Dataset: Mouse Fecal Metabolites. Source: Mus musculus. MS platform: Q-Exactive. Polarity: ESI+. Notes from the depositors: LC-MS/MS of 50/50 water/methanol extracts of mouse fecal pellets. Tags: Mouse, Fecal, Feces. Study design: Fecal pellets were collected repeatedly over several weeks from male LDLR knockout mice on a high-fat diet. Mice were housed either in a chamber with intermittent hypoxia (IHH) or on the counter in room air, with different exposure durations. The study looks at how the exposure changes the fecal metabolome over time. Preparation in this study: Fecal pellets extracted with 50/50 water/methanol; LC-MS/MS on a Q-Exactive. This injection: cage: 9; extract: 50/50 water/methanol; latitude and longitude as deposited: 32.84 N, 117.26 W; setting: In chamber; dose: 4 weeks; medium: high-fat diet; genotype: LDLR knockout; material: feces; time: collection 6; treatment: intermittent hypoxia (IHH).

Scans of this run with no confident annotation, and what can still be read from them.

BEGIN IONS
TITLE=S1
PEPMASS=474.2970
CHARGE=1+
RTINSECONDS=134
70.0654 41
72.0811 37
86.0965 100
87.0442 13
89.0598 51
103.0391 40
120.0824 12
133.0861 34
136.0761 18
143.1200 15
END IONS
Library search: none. No formula scored well. By mass alone: 103.0391 C4H7O3+, 89.0598 C4H9O2+, 87.0442 C4H7O2+, 86.0965 C5H12N+, 72.0811 C4H10N+, 70.0654 C4H8N+. Possible markers: 89.0598 (polyethylene glycol unit), 86.0965 (leucine or isoleucine immonium), 70.0654 (proline immonium).

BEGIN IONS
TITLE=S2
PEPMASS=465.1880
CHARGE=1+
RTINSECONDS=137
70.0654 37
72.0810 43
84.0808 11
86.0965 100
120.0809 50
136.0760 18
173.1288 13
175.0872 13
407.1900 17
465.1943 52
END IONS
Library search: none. No formula scored well. By mass alone: 120.0809 C8H10N+, 86.0965 C5H12N+, 84.0808 C5H10N+, 72.0810 C4H10N+, 70.0654 C4H8N+. Possible markers: 120.0809 (phenylalanine immonium), 86.0965 (leucine or isoleucine immonium), 70.0654 (proline immonium).

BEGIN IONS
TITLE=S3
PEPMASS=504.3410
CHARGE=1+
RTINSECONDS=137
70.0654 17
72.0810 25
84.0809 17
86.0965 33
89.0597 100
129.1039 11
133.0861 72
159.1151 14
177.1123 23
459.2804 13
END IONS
Tentative composition C22H50NO11+.
Assigned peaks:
89.0597 C4H9O2+
133.0861 C6H13O3+
177.1123 C8H17O4+
459.2804 C20H43O11+

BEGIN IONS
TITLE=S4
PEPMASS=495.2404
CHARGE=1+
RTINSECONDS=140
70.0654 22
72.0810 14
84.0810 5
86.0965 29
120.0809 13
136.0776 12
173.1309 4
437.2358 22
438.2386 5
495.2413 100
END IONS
Tentative composition C23H35N4O8+. A better scan would help confirm this.
Assigned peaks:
70.0654 C4H8N+
72.0810 C4H10N+
84.0810 C5H10N+
86.0965 C5H12N+
120.0809 C8H10N+
495.2413 precursor

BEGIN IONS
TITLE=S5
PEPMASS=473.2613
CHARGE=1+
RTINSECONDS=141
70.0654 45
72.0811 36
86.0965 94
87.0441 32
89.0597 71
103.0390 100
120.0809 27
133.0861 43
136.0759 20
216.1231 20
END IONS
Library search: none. No formula scored well. By mass alone: 120.0809 C8H10N+, 103.0390 C4H7O3+, 89.0597 C4H9O2+, 87.0441 C4H7O2+, 86.0965 C5H12N+, 72.0811 C4H10N+, 70.0654 C4H8N+. Possible markers: 120.0809 (phenylalanine immonium), 89.0597 (polyethylene glycol unit), 86.0965 (leucine or isoleucine immonium).

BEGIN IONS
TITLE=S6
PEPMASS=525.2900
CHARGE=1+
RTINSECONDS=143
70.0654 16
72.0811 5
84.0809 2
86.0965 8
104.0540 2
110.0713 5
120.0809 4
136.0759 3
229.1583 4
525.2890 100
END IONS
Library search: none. No formula scored well. By mass alone: 120.0809 C8H10N+, 86.0965 C5H12N+, 84.0809 C5H10N+, 72.0811 C4H10N+, 70.0654 C4H8N+. Possible markers: 120.0809 (phenylalanine immonium), 86.0965 (leucine or isoleucine immonium), 70.0654 (proline immonium).

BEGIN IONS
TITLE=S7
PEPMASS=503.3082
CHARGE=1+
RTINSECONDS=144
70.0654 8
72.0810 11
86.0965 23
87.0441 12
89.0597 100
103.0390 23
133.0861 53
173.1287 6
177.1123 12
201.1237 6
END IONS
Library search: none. No formula scored well. By mass alone: 103.0390 C4H7O3+, 89.0597 C4H9O2+, 87.0441 C4H7O2+, 86.0965 C5H12N+, 72.0810 C4H10N+, 70.0654 C4H8N+. Possible markers: 89.0597 (polyethylene glycol unit), 86.0965 (leucine or isoleucine immonium).

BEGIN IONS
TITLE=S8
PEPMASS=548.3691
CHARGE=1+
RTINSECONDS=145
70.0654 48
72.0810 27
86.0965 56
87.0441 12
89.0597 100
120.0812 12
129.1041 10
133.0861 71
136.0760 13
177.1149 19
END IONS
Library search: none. Candidate ion formulas, none certain: C26H56NNaO7P+ 0.11. By mass alone: 120.0812 C8H10N+, 89.0597 C4H9O2+, 87.0441 C4H7O2+, 86.0965 C5H12N+, 72.0810 C4H10N+, 70.0654 C4H8N+. Possible markers: 89.0597 (polyethylene glycol unit), 86.0965 (leucine or isoleucine immonium), 70.0654 (proline immonium).
